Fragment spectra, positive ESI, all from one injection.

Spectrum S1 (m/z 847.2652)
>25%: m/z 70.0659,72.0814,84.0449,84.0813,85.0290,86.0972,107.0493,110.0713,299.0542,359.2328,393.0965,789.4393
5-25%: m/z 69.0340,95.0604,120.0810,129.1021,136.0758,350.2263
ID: Fragments with one fitting formula: 136.0758 C8H10NO+, 129.1021 C6H13N2O+, 120.0810 C8H10N+, 110.0713 C5H8N3+, 107.0493 C7H7O+, 95.0604 C5H7N2+, 85.0290 C4H5O2+, 84.0813 C5H10N+, 84.0449 C4H6NO+, 72.0814 C4H10N+, 69.0340 C4H5O+. Commonly read as 136.0758 (tyrosine immonium), 120.0810 (phenylalanine immonium), 110.0713 (histidine immonium), though other structures fit. Formula: undetermined. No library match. Collision energy 27.5.

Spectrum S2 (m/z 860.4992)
>25%: m/z 67.0550 [C5H7+],69.0706 [C5H9+],79.0549 [C6H7+],81.0705 [C6H9+],86.0606 [C4H8NO+],87.0446 [C4H7O2+],91.0547 [C7H7+],93.0704 [C7H9+],95.0860 [C7H11+],98.0605 [C5H8NO+],104.0710 [C4H10NO2+],105.0703 [C8H9+],149.0962 [C10H13O+],252.1593 [C14H22NO3+],636.4099,662.4255 [C34H62O12+•],680.4359,842.4884
ID: Tentative composition C43H74NO16+. Collision energy 27.5.

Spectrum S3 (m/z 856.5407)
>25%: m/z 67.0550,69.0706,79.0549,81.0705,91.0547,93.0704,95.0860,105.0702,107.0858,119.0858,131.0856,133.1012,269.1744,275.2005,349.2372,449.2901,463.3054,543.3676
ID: Fragments with one fitting formula: 133.1012 C10H13+, 131.0856 C10H11+, 119.0858 C9H11+, 107.0858 C8H11+, 105.0702 C8H9+, 95.0860 C7H11+, 93.0704 C7H9+, 91.0547 C7H7+, 81.0705 C6H9+, 79.0549 C6H7+. Commonly read as 91.0547 (benzyl or tropylium), though other structures fit. Formula: undetermined. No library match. Collision energy 27.5.

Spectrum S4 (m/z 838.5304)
>25%: m/z 67.0550 [C5H7+],69.0707 [C5H9+],79.0549 [C6H7+],81.0705 [C6H9+],91.0547 [C7H7+],93.0704 [C7H9+],95.0860 [C7H11+],105.0702 [C8H9+],107.0858 [C8H11+],119.0857 [C9H11+],133.1013 [C10H13+],147.1167 [C11H15+],259.2054 [C18H27O+],291.1952,333.2419,365.2322 [C21H33O5+],623.4300
5-25%: m/z 131.0855 [C10H11+]
ID: Tentative composition C45H76NO13+. Collision energy 27.5.

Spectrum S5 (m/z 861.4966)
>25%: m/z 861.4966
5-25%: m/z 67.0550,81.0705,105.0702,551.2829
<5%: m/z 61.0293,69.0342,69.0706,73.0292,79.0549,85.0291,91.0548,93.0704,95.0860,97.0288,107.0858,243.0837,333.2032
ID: Fragments with one fitting formula: 107.0858 C8H11+, 105.0702 C8H9+, 97.0288 C5H5O2+, 95.0860 C7H11+, 93.0704 C7H9+, 91.0548 C7H7+, 85.0291 C4H5O2+, 81.0705 C6H9+, 79.0549 C6H7+. Commonly read as 91.0548 (benzyl or tropylium), though other structures fit. Formula: undetermined. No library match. Collision energy 27.5.

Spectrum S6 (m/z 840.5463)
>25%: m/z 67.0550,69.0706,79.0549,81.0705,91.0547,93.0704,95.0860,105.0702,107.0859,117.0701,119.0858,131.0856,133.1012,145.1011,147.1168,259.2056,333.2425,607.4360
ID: Fragments with one fitting formula: 147.1168 C11H15+, 145.1011 C11H13+, 133.1012 C10H13+, 131.0856 C10H11+, 119.0858 C9H11+, 117.0701 C9H9+, 107.0859 C8H11+, 105.0702 C8H9+, 95.0860 C7H11+, 93.0704 C7H9+, 91.0547 C7H7+, 81.0705 C6H9+, 79.0549 C6H7+. Commonly read as 91.0547 (benzyl or tropylium), though other structures fit. Formula: undetermined. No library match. Collision energy 27.5.

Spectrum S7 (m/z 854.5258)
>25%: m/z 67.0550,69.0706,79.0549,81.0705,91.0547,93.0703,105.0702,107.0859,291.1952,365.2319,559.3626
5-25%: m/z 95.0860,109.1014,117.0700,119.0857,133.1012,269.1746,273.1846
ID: Fragments with one fitting formula: 133.1012 C10H13+, 119.0857 C9H11+, 117.0700 C9H9+, 109.1014 C8H13+, 107.0859 C8H11+, 105.0702 C8H9+, 95.0860 C7H11+, 93.0703 C7H9+, 91.0547 C7H7+, 81.0705 C6H9+, 79.0549 C6H7+. Commonly read as 91.0547 (benzyl or tropylium), though other structures fit. Formula: undetermined. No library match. Collision energy 27.5.

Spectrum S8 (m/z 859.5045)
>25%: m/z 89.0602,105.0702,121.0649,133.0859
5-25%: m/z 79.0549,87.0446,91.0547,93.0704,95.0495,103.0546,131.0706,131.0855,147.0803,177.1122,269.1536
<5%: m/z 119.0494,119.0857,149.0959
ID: Fragments with one fitting formula: 147.0803 C10H11O+, 133.0859 C6H13O3+, 131.0855 C10H11+, 131.0706 C6H11O3+, 121.0649 C8H9O+, 105.0702 C8H9+, 103.0546 C8H7+, 95.0495 C6H7O+, 93.0704 C7H9+, 91.0547 C7H7+, 89.0602 C4H9O2+, 87.0446 C4H7O2+, 79.0549 C6H7+. Commonly read as 133.0859 (polyethylene glycol unit), 89.0602 (polyethylene glycol unit), though other structures fit. Formula: undetermined. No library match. Collision energy 27.5.

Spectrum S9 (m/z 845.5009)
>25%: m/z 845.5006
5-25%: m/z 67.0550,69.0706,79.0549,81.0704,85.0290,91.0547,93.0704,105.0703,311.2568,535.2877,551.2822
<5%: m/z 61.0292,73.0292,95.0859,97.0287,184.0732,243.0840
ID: Fragments with one fitting formula: 105.0703 C8H9+, 97.0287 C5H5O2+, 95.0859 C7H11+, 93.0704 C7H9+, 91.0547 C7H7+, 85.0290 C4H5O2+, 81.0704 C6H9+, 79.0549 C6H7+, 69.0706 C5H9+. Commonly read as 91.0547 (benzyl or tropylium), though other structures fit. Formula: undetermined. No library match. Collision energy 27.5.

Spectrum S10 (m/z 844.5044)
>25%: m/z 79.0548 [C6H7+],81.0705 [C6H9+],86.0606 [C4H8NO+],91.0547 [C7H7+],93.0703 [C7H9+],98.0605 [C5H8NO+],105.0702 [C8H9+],149.0960 [C10H13O+],620.4150,646.4308 [C34H62O11+•],808.4833
5-25%: m/z 67.0550 [C5H7+],81.0341 [C5H5O+],87.0446 [C4H7O2+],95.0859 [C7H11+],104.0710 [C4H10NO2+],119.0857 [C9H11+],252.1591
ID: Tentative composition C43H74NO15+. Collision energy 27.5.

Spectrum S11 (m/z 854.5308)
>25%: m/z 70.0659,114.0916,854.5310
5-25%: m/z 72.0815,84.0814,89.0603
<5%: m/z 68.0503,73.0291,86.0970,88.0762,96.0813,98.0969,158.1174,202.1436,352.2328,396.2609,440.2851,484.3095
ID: Fragments with one fitting formula: 114.0916 C6H12NO+, 96.0813 C6H10N+, 89.0603 C4H9O2+, 86.0970 C5H12N+, 84.0814 C5H10N+, 72.0815 C4H10N+. Commonly read as 89.0603 (polyethylene glycol unit), though other structures fit. Formula: undetermined. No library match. Collision energy 27.5.

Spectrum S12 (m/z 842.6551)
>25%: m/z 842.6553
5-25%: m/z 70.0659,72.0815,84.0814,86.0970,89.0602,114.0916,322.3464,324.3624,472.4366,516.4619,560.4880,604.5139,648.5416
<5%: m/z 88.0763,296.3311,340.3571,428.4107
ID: Fragments with one fitting formula: 114.0916 C6H12NO+, 89.0602 C4H9O2+, 88.0763 C4H10NO+, 86.0970 C5H12N+, 84.0814 C5H10N+, 72.0815 C4H10N+. Commonly read as 89.0602 (polyethylene glycol unit), 86.0970 (leucine or isoleucine immonium), 84.0814 (lysine or pipecolate immonium), though other structures fit. Formula: undetermined. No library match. Collision energy 27.5.

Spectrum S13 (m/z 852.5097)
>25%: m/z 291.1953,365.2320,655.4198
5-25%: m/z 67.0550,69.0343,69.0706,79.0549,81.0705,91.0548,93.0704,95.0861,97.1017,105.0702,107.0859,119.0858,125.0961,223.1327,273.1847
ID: C45H74NO14+; most likely C45H70O14 as [M+NH4]+. No structure assigned. Collision energy 27.5.

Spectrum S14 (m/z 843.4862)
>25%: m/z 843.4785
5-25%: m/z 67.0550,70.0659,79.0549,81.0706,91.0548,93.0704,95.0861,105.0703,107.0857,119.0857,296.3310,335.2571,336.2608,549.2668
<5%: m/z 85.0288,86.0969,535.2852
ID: Fragments with one fitting formula: 119.0857 C9H11+, 107.0857 C8H11+, 105.0703 C8H9+, 95.0861 C7H11+, 93.0704 C7H9+, 91.0548 C7H7+, 86.0969 C5H12N+, 85.0288 C4H5O2+, 81.0706 C6H9+, 79.0549 C6H7+. Commonly read as 91.0548 (benzyl or tropylium), though other structures fit. Formula: undetermined. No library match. Collision energy 27.5.

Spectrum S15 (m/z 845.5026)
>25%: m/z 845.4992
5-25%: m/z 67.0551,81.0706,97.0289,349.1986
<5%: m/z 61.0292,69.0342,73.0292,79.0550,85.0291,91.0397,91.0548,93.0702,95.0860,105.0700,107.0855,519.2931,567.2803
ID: Fragments with one fitting formula: 107.0855 C8H11+, 105.0700 C8H9+, 97.0289 C5H5O2+, 95.0860 C7H11+, 93.0702 C7H9+, 91.0548 C7H7+, 91.0397 C3H7O3+, 85.0291 C4H5O2+, 81.0706 C6H9+. Commonly read as 91.0548 (benzyl or tropylium), though other structures fit. Formula: undetermined. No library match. Collision energy 27.5.

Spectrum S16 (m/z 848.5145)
>25%: m/z 89.0602,105.0702 [C8H9+],133.0859,147.0803 [C10H11O+]
5-25%: m/z 79.0549 [C6H7+],87.0446 [C4H7O2+],91.0547 [C7H7+],103.0546 [C8H7+],119.0857 [C9H11+],121.0649 [C8H9O+],131.0855 [C10H11+],149.0960 [C10H13O+],177.1120,225.1271 [C16H17O+],373.2157
<5%: m/z 129.0699 [C10H9+],249.1273,251.1426
ID: C46H74NO13+; most likely C46H70O13 as [M+NH4]+. No structure assigned. Collision energy 27.5.
Ranked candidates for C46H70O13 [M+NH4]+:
CC(OCCOCCOCCOCCOCCOCCOCCOCCOCCOCCOCCOCCOc1ccc(C(C)c2ccccc2)cc1)c1ccccc1 (in silico) 11%
not listed 89%

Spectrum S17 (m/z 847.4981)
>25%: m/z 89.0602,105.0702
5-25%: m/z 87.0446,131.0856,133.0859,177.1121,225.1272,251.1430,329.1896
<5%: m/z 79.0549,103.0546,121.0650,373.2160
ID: Fragments with one fitting formula: 133.0859 C6H13O3+, 131.0856 C10H11+, 105.0702 C8H9+, 89.0602 C4H9O2+, 87.0446 C4H7O2+. Commonly read as 133.0859 (polyethylene glycol unit), 89.0602 (polyethylene glycol unit), though other structures fit. Formula: undetermined. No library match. Collision energy 27.5.

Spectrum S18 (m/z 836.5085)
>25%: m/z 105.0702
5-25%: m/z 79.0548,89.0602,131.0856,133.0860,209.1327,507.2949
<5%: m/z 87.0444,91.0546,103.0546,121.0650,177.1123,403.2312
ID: Fragments with one fitting formula: 133.0860 C6H13O3+, 131.0856 C10H11+, 105.0702 C8H9+, 89.0602 C4H9O2+, 79.0548 C6H7+. Commonly read as 89.0602 (polyethylene glycol unit), though other structures fit. Formula: undetermined. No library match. Collision energy 27.5.

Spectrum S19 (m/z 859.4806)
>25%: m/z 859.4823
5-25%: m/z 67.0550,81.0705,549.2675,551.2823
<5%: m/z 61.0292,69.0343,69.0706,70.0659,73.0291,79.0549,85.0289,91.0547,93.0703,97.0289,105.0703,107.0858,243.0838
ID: Fragments with one fitting formula: 107.0858 C8H11+, 105.0703 C8H9+, 97.0289 C5H5O2+, 93.0703 C7H9+, 91.0547 C7H7+, 85.0289 C4H5O2+, 81.0705 C6H9+, 79.0549 C6H7+, 73.0291 C3H5O2+, 69.0706 C5H9+. Commonly read as 91.0547 (benzyl or tropylium), though other structures fit. Formula: undetermined. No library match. Collision energy 27.5.

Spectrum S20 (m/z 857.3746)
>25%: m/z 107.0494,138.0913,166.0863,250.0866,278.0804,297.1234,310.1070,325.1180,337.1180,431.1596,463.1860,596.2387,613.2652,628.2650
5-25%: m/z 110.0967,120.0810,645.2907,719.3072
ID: Fragments with one fitting formula: 138.0913 C8H12NO+, 120.0810 C8H10N+, 110.0967 C7H12N+, 107.0494 C7H7O+. Commonly read as 120.0810 (phenylalanine immonium), though other structures fit. Formula: undetermined. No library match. Collision energy 27.5.

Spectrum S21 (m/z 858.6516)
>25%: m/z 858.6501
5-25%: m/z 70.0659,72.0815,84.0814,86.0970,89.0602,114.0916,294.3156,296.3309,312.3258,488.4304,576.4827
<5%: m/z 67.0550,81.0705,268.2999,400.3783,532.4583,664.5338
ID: Fragments with one fitting formula: 114.0916 C6H12NO+, 89.0602 C4H9O2+, 86.0970 C5H12N+, 84.0814 C5H10N+, 81.0705 C6H9+. Commonly read as 89.0602 (polyethylene glycol unit), 84.0814 (lysine or pipecolate immonium), though other structures fit. Formula: undetermined. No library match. Collision energy 27.5.

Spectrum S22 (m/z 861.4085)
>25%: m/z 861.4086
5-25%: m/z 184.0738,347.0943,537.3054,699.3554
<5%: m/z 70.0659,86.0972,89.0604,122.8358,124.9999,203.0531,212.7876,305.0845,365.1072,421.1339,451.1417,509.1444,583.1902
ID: Precursor loses C12H20O10 to 537.3054. Fragments with one fitting formula: 89.0604 C4H9O2+. Formula: undetermined. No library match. Collision energy 27.5.

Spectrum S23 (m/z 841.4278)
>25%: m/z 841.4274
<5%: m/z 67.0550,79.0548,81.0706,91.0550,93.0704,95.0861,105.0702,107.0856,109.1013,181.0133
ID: Fragments with one fitting formula: 109.1013 C8H13+, 107.0856 C8H11+, 105.0702 C8H9+, 95.0861 C7H11+, 93.0704 C7H9+, 91.0550 C7H7+, 81.0706 C6H9+, 79.0548 C6H7+. Commonly read as 91.0550 (benzyl or tropylium), though other structures fit. Formula: undetermined. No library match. Collision energy 27.5.

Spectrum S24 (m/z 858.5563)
>25%: m/z 67.0550 [C5H7+],79.0549 [C6H7+],81.0705 [C6H9+],91.0548 [C7H7+],93.0704 [C7H9+],95.0860 [C7H11+],105.0703 [C8H9+],107.0859 [C8H11+],109.1015 [C8H13+],119.0857 [C9H11+],121.1014 [C9H13+],131.0857 [C10H11+],133.1012 [C10H13+],147.1167 [C11H15+],259.2055 [C18H27O+],333.2417,527.3732,625.4438
ID: Tentative composition C45H80NO14+. Collision energy 27.5.

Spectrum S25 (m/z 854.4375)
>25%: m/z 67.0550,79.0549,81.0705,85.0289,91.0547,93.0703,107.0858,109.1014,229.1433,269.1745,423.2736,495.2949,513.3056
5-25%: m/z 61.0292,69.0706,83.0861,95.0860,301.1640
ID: Fragments with one fitting formula: 109.1014 C8H13+, 107.0858 C8H11+, 95.0860 C7H11+, 93.0703 C7H9+, 91.0547 C7H7+, 85.0289 C4H5O2+, 83.0861 C6H11+, 81.0705 C6H9+, 79.0549 C6H7+. Commonly read as 91.0547 (benzyl or tropylium), though other structures fit. Formula: undetermined. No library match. Collision energy 27.5.

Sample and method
Study organism: Cucurbita moschata
MS platform: Q Exactive
Data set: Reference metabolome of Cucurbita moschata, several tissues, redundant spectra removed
